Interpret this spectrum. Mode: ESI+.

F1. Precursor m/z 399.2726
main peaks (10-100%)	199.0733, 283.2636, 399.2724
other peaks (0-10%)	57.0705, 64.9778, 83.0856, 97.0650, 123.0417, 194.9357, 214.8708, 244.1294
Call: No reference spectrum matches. Formula: undetermined. Small ions: 97.0650 C6H9O+, 83.0856 C6H11+. RT = 409 s

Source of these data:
Mass spectrometer: Q Exactive
Run type: blank
Method: C18 RP, positive, Q Exactive
Project: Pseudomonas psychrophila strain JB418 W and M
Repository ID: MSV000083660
